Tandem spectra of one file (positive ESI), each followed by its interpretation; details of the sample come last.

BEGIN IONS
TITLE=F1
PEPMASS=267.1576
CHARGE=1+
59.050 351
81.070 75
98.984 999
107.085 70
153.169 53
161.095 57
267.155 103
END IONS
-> Tentative composition C15H23O4+. This scan alone may not settle the call. Much of the strong signal is not assigned to this ion. Eluted at 8.6 min.

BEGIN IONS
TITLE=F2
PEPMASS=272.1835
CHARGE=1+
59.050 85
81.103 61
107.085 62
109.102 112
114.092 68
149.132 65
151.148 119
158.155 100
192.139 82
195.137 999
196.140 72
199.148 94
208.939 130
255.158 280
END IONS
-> Ion C14H26NO4+, likely [M+NH4]+ of C14H22O4; structure open. (p = 0.84). Eluted at 8.7 min.
Annotated peaks: m/z 59.050 C3H7O+; m/z 107.085 C8H11+; m/z 109.102 C8H13+; m/z 149.132 C11H17+; m/z 151.148 C11H19+; m/z 158.155 C9H20NO+; m/z 192.139 C12H18NO+ (C2H8O3 lost); m/z 195.137 C12H19O2+ (C2H7NO2 lost); m/z 255.158 C14H23O4+ (NH3 lost)

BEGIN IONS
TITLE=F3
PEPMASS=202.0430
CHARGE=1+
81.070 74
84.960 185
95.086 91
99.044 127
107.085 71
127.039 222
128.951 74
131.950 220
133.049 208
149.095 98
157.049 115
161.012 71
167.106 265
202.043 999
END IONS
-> Unassigned. Eluted at 8.8 min.

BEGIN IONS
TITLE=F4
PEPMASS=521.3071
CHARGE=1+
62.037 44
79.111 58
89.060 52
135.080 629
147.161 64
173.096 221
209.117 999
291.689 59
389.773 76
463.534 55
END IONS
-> Fragments with one fitting formula: 147.161 C6H19N4+, 89.060 C4H9O2+. Tentative formulas, best first: C27H46NaO8+ (60% of fragment height). Eluted at 8.8 min.

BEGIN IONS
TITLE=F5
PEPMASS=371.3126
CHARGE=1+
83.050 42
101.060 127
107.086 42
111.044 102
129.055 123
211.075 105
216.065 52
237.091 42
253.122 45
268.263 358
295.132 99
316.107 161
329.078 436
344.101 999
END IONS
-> Tentative composition C22H43O4+. The call may need more than this one scan. Much of the strong signal is not assigned to this ion. Eluted at 8.8 min.

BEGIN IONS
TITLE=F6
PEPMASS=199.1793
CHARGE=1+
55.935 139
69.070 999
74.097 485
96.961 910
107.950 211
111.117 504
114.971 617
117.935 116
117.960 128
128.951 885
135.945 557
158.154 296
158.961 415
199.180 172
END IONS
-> Tentative composition C11H23N2O+. Another ion of the same compound would help confirm this. Much of the strong signal is not assigned to this ion. Eluted at 8.9 min.

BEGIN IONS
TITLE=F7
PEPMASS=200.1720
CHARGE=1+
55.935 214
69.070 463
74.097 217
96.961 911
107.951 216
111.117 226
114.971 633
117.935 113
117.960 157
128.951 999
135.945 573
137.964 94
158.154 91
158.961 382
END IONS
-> The ion is C12H23O2+. What was isolated is the M+1 isotope of that ion. Eluted at 8.9 min.

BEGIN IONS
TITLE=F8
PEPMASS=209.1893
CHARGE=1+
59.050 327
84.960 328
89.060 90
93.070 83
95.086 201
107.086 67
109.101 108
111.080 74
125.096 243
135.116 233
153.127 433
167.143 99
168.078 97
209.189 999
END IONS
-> Ion C14H25O+, likely [M+H]+ of C14H24O; structure open. (p = 0.84). Eluted at 9.0 min.
Annotated peaks: m/z 59.050 C3H7O+; m/z 93.070 C7H9+; m/z 95.086 C7H11+; m/z 107.086 C8H11+; m/z 109.101 C8H13+; m/z 111.080 C7H11O+ (C7H14 lost); m/z 125.096 C8H13O+ (C6H12 lost); m/z 135.116 C10H15+ (C4H10O lost); m/z 153.127 C10H17O+ (C4H8 lost); m/z 167.143 C11H19O+ (C3H6 lost); m/z 209.189 precursor

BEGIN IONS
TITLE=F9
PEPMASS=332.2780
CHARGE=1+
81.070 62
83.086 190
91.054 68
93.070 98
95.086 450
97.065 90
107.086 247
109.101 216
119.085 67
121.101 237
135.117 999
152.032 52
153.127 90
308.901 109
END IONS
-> Ion C18H38NO4+, likely [M+NH4]+ of C18H34O4; structure open. (p = 0.86). Eluted at 9.0 min.
Chance of each structure for C18H34O4 [M+NH4]+: CC(C)CC(C)(C#CC(C)(CC(C)C)OCCO)OCCO: 0.29; other: 0.71
Annotated peaks: m/z 81.070 C6H9+; m/z 83.086 C6H11+; m/z 91.054 C7H7+; m/z 93.070 C7H9+; m/z 95.086 C7H11+; m/z 97.065 C6H9O+; m/z 107.086 C8H11+; m/z 109.101 C8H13+; m/z 119.085 C9H11+; m/z 121.101 C9H13+; m/z 135.117 C10H15+; m/z 153.127 C10H17O+

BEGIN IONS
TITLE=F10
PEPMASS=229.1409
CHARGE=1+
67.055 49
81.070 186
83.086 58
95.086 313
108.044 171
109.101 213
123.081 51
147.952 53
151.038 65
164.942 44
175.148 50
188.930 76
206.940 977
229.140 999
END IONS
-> Tentative composition C10H22NaO4+. Another ion of the same compound would help confirm this. Eluted at 9.0 min.

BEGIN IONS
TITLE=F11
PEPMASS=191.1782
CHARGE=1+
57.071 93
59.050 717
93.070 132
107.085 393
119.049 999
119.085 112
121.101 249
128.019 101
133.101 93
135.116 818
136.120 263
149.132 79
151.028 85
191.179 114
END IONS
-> Tentative composition C14H23+. May be an in-source fragment. Much of the strong signal is not assigned to this ion. Eluted at 9.0 min.

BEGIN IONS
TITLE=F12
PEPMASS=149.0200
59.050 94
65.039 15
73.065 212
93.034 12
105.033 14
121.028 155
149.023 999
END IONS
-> The ion is C8H5O3+. Eluted at 9.1 min.

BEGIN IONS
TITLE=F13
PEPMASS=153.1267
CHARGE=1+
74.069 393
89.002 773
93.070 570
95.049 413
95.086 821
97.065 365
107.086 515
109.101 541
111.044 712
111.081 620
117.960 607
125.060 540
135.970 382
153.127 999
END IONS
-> The ion is C10H17O+. Eluted at 9.1 min.

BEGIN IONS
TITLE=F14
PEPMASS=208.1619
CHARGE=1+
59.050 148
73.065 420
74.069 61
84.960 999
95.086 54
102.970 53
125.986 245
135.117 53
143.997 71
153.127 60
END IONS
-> Tentative composition C10H23O4+. What was isolated is the M+1 isotope of that ion. Eluted at 9.1 min.

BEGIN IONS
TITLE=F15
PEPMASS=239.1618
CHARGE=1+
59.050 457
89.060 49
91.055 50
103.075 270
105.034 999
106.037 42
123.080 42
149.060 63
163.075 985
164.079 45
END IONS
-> Tentative composition C14H23O3+. This scan alone may not settle the call. (p = 0.78). Eluted at 9.1 min.
Annotated peaks: m/z 59.050 C3H7O+; m/z 91.055 C7H7+; m/z 103.075 C5H11O2+; m/z 105.034 C7H5O+; m/z 123.080 C8H11O+

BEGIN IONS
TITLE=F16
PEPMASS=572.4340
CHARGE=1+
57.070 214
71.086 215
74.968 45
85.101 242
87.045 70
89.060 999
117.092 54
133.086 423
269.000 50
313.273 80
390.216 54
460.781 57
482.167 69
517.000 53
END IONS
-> Tentatively CCCCCCCCCCOCCOCCOCCOCCOCCOCCOCCOCCOCCO or a related isomer (C28H58O10, [M+NH4]+). Likely class: Organooxygen compounds. (p = 0.51). Eluted at 9.2 min.
Chance of each structure for C28H58O10 [M+NH4]+: CCCCCCCCCCOCCOCCOCCOCCOCCOCCOCCOCCOCCO: 0.51; CC(C)CCCCCCCOCCOCCOCCOCCOCCOCCOCCOCCOCCO: 0.04; other: 0.45
Annotated peaks: m/z 57.070 C4H9+; m/z 71.086 C5H11+; m/z 85.101 C6H13+; m/z 87.045 C4H7O2+; m/z 89.060 C4H9O2+; m/z 117.092 C6H13O2+; m/z 133.086 C6H13O3+; m/z 313.273 C19H37O3+

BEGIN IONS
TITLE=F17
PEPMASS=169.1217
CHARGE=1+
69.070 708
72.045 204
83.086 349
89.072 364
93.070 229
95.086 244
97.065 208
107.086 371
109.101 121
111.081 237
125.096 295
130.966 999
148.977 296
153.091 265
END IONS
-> Ion C10H17O2+, likely [M+H]+ of C10H16O2; structure open. (p = 0.73). Eluted at 9.2 min.
Annotated peaks: m/z 69.070 C5H9+; m/z 83.086 C6H11+ (C4H6O2 lost); m/z 93.070 C7H9+ (C3H8O2 lost); m/z 95.086 C7H11+ (C3H6O2 lost); m/z 97.065 C6H9O+ (C4H8O lost); m/z 107.086 C8H11+ (C2H6O2 lost); m/z 109.101 C8H13+ (C2H4O2 lost); m/z 111.081 C7H11O+ (C3H6O lost); m/z 125.096 C8H13O+ (C2H4O lost); m/z 153.091 C9H13O2+ (CH4 lost)

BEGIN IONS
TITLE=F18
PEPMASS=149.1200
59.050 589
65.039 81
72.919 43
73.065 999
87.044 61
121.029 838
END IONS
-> Not annotated. Eluted at 9.3 min.

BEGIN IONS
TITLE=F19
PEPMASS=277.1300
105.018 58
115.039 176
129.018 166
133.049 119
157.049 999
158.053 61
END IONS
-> Fragments with one fitting formula: 115.039 C5H7O3+, 105.018 C3H5O4+. Eluted at 9.3 min.

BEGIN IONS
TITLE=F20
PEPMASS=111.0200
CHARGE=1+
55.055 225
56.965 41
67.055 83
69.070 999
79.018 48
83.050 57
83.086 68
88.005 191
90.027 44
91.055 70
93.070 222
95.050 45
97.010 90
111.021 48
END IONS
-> Tentative composition C4H8KO+. Another ion of the same compound would help confirm this. Eluted at 9.4 min.

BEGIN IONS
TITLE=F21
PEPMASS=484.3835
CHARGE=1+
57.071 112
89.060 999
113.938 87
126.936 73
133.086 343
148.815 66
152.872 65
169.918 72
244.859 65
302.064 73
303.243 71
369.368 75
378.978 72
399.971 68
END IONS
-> Tentatively CCCCCCCCCCOCCOCCOCCOCCOCCOCCOCCO or a related isomer (C24H50O8, [M+NH4]+). Likely class: Organooxygen compounds. This scan alone may not settle the call. (p = 0.64). Eluted at 9.4 min.
Chance of each structure for C24H50O8 [M+NH4]+: CCCCCCCCCCOCCOCCOCCOCCOCCOCCOCCO: 0.64; other: 0.36
Annotated peaks: m/z 57.071 C4H9+; m/z 89.060 C4H9O2+; m/z 133.086 C6H13O3+

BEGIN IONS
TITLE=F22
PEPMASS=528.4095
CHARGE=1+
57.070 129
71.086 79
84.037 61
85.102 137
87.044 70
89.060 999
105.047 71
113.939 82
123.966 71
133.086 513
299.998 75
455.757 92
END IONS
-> Tentatively CCCCCCCCCCOCCOCCOCCOCCOCCOCCOCCOCCO or a related isomer (C26H54O9, [M+NH4]+). Likely class: Organooxygen compounds. (p = 0.68). Eluted at 9.4 min.
Chance of each structure for C26H54O9 [M+NH4]+: CCCCCCCCCCOCCOCCOCCOCCOCCOCCOCCOCCO: 0.68; other: 0.32
Annotated peaks: m/z 57.070 C4H9+; m/z 71.086 C5H11+; m/z 85.102 C6H13+; m/z 87.044 C4H7O2+; m/z 89.060 C4H9O2+; m/z 133.086 C6H13O3+

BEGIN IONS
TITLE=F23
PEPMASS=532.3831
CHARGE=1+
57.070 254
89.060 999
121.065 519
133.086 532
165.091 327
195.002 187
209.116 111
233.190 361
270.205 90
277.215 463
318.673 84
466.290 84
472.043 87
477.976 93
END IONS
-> [M+NH4]+ of C28H50O8, probably CC(C)(C)CC(C)(C)c1ccc(OCCOCCOCCOCCOCCOCCOCCO)cc1. Likely class: Benzene and substituted derivatives. (p = 0.76). Eluted at 9.5 min.
Chance of each structure for C28H50O8 [M+NH4]+: CC(C)(C)CC(C)(C)c1ccc(OCCOCCOCCOCCOCCOCCOCCO)cc1: 0.76; other: 0.24
Annotated peaks: m/z 57.070 C4H9+; m/z 121.065 C8H9O+; m/z 165.091 C10H13O2+; m/z 233.190 C16H25O+; m/z 270.205 C15H28NO3+; m/z 277.215 C18H29O2+

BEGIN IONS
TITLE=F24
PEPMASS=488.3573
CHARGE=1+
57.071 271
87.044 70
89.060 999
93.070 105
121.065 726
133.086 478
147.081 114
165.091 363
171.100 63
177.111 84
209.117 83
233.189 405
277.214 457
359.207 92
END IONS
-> [M+NH4]+ of C26H46O7, probably CC(C)(C)CC(C)(C)c1ccc(OCCOCCOCCOCCOCCOCCO)cc1. Likely class: Benzene and substituted derivatives. (p = 0.76). Eluted at 9.5 min.
Chance of each structure for C26H46O7 [M+NH4]+: CC(C)(C)CC(C)(C)c1ccc(OCCOCCOCCOCCOCCOCCO)cc1: 0.76; other: 0.24
Annotated peaks: m/z 57.071 C4H9+; m/z 87.044 C4H7O2+; m/z 93.070 C7H9+; m/z 121.065 C8H9O+; m/z 147.081 C10H11O+; m/z 165.091 C10H13O2+; m/z 209.117 C12H17O3+; m/z 233.189 C16H25O+; m/z 359.207 C18H31O7+

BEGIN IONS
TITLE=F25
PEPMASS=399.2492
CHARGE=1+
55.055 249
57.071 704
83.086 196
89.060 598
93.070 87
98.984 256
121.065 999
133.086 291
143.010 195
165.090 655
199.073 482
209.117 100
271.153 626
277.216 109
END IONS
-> [M+H]+ of C18H39O7P; probably Tri(butoxyethyl)phosphate, CCCCOCCOP(=O)(OCCOCCCC)OCCOCCCC or a near isomer. (p = 0.87). Eluted at 9.6 min.
Chance of each structure for C18H39O7P [M+H]+: Tri(butoxyethyl)phosphate, CCCCOCCOP(=O)(OCCOCCCC)OCCOCCCC: 0.50; tris(2-butan-2-yloxyethyl) phosphate, CCC(C)OCCOP(=O)(OCCOC(C)CC)OCCOC(C)CC: 0.03; other: 0.47
Annotated peaks: m/z 55.055 C4H7+; m/z 57.071 C4H9+; m/z 83.086 C6H11+; m/z 89.060 C4H9O2+; m/z 93.070 C7H9+; m/z 98.984 H4O4P+; m/z 121.065 C8H9O+; m/z 133.086 C6H13O3+; m/z 143.010 C2H8O5P+; m/z 165.090 C10H13O2+; m/z 199.073 C6H16O5P+; m/z 209.117 C12H17O3+

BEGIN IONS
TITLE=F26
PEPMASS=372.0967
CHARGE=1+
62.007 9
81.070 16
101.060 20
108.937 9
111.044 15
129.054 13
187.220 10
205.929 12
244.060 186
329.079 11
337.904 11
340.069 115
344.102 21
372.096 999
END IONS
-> Ion C21H14N3O4+, likely [M+H]+ of C21H13N3O4; structure open. (p = 0.74). Eluted at 9.6 min.
Annotated peaks: m/z 244.060 C13H10NO4+; m/z 344.102 C20H14N3O3+ (CO lost); m/z 372.096 precursor

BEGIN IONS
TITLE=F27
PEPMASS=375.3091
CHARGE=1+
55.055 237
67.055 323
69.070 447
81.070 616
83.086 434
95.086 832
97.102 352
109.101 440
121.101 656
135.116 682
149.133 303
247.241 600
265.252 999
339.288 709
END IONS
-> Probably MG 18:0;O, C21H42O5, as [M+H]+. (p = 0.87). Eluted at 9.7 min.
Annotated peaks: m/z 55.055 C4H7+; m/z 67.055 C5H7+; m/z 69.070 C5H9+; m/z 81.070 C6H9+; m/z 83.086 C6H11+; m/z 95.086 C7H11+; m/z 97.102 C7H13+; m/z 109.101 C8H13+; m/z 121.101 C9H13+; m/z 135.116 C10H15+; m/z 149.133 C11H17+; m/z 247.241 C18H31+; m/z 265.252 C18H33O+; m/z 339.288 C21H39O3+ (2 H2O lost)

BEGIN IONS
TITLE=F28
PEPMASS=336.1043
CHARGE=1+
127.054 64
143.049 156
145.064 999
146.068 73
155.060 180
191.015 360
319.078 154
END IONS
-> Tentative composition C20H18NO2S+. (p = 0.61). Eluted at 9.7 min.
Chance of each structure for C20H14O2S [M+NH4]+: 1-naphthalen-1-ylsulfonylnaphthalene, O=S(=O)(c1cccc2ccccc12)c1cccc2ccccc12: 0.21; 2-naphthalen-2-ylsulfonylnaphthalene, O=S(=O)(c1ccc2ccccc2c1)c1ccc2ccccc2c1: 0.11; 2-naphthalen-1-ylsulfonylnaphthalene, O=S(=O)(c1ccc2ccccc2c1)c1cccc2ccccc12: 0.06; other: 0.62
Annotated peaks: m/z 127.054 C10H7+; m/z 143.049 C10H7O+; m/z 145.064 C10H9O+; m/z 191.015 C10H7O2S+; m/z 319.078 C20H15O2S+ (NH3 lost)

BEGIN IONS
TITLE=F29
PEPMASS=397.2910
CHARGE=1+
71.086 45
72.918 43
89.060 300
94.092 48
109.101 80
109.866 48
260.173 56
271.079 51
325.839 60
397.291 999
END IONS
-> Probably MG 18:0;O, C21H42O5, as [M+Na]+. Another ion of the same compound would help confirm this. (p = 0.81). Eluted at 9.7 min.
Annotated peaks: m/z 71.086 C5H11+; m/z 109.101 C8H13+; m/z 397.291 precursor

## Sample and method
The study covers: Bacteria, Fungi
MS platform: Q Exactive Plus
Study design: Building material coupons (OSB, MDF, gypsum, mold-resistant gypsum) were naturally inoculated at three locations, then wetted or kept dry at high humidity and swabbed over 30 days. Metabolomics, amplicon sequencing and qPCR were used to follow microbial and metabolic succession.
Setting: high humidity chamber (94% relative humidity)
Material: building material coupon swab
Study: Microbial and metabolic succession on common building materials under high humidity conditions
